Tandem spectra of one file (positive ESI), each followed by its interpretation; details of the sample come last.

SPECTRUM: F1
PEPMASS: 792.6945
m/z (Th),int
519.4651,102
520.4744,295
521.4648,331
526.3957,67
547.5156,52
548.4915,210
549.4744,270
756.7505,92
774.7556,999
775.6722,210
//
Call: Tentative composition C49H92NO6+. The selected precursor is its M+2 isotope peak. RT 26.3 min.

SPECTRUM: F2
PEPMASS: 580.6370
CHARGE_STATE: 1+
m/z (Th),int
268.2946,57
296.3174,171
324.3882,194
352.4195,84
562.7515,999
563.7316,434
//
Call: Reads as inorganic or metal-containing ion. Estimated probability 0.80. RT 26.6 min.

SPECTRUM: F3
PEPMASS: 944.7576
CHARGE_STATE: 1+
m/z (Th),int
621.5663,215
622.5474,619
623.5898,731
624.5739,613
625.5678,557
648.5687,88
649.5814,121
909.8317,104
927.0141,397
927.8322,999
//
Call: Tentative composition C61H100NO6+. The selected precursor is its M+2 isotope peak. RT 26.4 min.

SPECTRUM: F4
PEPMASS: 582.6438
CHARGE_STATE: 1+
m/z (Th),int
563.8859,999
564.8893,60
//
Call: Reads as inorganic or metal-containing ion. A better scan would help confirm this. Estimated probability 0.78. RT 26.6 min.

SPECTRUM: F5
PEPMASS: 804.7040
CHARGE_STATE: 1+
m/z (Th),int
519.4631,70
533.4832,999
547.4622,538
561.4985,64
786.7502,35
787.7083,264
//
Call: Tentative composition C50H94NO6+. A better scan would help confirm this. RT 26.5 min.

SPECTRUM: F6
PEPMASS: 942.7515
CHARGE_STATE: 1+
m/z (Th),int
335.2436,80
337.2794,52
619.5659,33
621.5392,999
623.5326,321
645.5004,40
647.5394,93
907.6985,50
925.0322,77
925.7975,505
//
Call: Tentative composition C61H100NO6+. RT 26.3 min.
Fragment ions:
647.5394 C44H71O3+
621.5392 C46H69+

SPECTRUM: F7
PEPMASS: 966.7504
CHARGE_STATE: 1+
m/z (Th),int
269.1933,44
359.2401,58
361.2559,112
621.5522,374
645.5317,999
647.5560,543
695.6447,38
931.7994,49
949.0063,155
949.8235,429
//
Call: Tentative composition C63H100NO6+. RT 26.2 min.

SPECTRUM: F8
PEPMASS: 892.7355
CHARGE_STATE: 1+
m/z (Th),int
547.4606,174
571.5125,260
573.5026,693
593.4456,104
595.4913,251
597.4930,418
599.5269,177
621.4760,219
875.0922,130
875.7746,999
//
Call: The ion is C57H98NO6+. RT 26.5 min.

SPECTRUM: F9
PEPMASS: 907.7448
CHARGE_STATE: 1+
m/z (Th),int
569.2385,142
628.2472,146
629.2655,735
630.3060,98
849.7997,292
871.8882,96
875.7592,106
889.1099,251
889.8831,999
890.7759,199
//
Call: Tentative composition C57H99N2O6+. Another ion of the same compound would help confirm this. Some main peaks are unassigned, so the spectrum may be mixed. RT 26.4 min.

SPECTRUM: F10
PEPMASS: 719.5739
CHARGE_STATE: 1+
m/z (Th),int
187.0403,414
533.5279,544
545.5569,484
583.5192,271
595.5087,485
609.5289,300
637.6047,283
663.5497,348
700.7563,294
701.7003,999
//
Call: The ion is C51H75O2+. A better scan would help confirm this. RT 26.4 min.

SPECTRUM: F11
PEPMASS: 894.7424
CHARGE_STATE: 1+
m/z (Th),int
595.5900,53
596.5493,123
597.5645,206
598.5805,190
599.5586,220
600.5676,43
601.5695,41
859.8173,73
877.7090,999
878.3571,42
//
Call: Tentative composition C57H98NO6+. The selected precursor is its M+2 isotope peak. RT 26.2 min.

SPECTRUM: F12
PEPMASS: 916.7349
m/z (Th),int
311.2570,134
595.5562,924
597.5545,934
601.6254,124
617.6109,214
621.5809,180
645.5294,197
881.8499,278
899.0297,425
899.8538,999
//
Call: Tentative composition C59H98NO6+. Some main peaks are unassigned, so the spectrum may be mixed. RT 26.4 min.

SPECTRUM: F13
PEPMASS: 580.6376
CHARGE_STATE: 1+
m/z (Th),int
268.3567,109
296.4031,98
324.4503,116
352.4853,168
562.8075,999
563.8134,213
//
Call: Reads as inorganic or metal-containing ion. A better scan would help confirm this. Estimated probability 0.78. RT 26.4 min.

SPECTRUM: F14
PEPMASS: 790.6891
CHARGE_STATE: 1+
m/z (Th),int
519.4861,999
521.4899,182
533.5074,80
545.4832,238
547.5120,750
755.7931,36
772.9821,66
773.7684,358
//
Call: The ion is C49H92NO6+. A better scan would help confirm this. RT 26.4 min.

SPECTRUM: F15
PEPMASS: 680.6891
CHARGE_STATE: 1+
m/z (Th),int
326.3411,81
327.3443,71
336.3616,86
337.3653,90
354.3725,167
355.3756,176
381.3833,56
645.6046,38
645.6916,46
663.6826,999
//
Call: The ion is C44H90NO3+. RT 26.2 min.

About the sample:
Source given for the study: soil microbial community
Acquired on: LTQ Orbitrap Velos Pro
Material: arid grassland soil
Method: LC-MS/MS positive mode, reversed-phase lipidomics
Time: 180 min after wet-up
Treatment: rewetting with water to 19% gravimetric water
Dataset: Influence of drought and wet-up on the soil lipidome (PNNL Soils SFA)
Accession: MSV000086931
